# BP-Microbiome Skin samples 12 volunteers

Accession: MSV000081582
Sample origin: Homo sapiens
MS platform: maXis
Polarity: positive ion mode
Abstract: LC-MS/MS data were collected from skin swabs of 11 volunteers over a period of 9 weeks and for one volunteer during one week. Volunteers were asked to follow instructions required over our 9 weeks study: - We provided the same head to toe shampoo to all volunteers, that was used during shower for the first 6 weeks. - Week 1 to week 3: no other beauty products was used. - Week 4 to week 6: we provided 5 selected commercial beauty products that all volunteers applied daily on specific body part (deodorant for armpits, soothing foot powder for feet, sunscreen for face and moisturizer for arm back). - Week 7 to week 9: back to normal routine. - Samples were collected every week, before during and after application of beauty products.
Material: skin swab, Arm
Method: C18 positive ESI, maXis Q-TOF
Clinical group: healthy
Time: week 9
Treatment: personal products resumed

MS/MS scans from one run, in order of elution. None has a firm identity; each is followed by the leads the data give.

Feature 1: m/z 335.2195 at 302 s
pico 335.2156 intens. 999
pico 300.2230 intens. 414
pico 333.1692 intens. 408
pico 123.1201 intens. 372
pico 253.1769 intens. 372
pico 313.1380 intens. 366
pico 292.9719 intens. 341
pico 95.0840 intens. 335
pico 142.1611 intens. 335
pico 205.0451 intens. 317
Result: Tentative composition C18H32NaO4+. Another ion of the same compound would help confirm this. Some main peaks are unassigned, so the spectrum may be mixed.

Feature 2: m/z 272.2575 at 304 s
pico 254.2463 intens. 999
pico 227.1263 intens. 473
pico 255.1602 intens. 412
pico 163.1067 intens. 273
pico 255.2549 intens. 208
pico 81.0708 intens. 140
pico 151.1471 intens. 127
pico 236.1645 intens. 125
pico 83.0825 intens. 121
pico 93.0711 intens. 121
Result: Tentative composition C16H34NO2+. Some main peaks are unassigned, so the spectrum may be mixed.

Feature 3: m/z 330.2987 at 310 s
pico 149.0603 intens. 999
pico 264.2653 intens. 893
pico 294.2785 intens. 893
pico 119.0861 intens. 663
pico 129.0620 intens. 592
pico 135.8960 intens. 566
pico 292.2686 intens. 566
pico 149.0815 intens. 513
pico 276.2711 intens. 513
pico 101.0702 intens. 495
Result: Tentative composition C19H40NO3+. A better scan would help confirm this. Some main peaks are unassigned, so the spectrum may be mixed.

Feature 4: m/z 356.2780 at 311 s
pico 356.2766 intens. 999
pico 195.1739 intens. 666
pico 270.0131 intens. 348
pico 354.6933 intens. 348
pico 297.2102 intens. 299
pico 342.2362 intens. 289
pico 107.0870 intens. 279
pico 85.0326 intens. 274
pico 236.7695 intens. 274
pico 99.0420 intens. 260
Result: Tentative composition C20H38NO4+. A better scan would help confirm this. Some main peaks are unassigned, so the spectrum may be mixed.

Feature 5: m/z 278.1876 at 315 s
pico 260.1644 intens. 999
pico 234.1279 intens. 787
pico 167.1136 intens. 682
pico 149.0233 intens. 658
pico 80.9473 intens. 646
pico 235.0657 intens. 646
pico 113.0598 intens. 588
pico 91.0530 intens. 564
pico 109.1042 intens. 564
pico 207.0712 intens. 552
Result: Tentative composition C20H24N+. A better scan would help confirm this. Some main peaks are unassigned, so the spectrum may be mixed.

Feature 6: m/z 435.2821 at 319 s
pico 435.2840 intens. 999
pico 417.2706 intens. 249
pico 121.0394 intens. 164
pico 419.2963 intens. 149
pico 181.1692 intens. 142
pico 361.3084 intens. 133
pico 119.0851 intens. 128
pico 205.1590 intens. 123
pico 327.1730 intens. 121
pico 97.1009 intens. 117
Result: Tentative composition C24H39N2O5+. A better scan would help confirm this.

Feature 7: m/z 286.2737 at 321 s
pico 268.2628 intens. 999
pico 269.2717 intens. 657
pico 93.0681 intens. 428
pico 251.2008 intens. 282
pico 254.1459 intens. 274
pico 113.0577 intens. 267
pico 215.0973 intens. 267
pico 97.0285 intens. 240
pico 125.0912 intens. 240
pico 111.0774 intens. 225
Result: C17H36NO2+; most likely C17H35NO2 as [M+H]+. No structure assigned. Some main peaks are unassigned, so the spectrum may be mixed.

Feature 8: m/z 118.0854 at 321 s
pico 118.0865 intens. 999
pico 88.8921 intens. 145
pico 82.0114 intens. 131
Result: Composition C5H12NO2+; not identified further. A better scan would help confirm this.
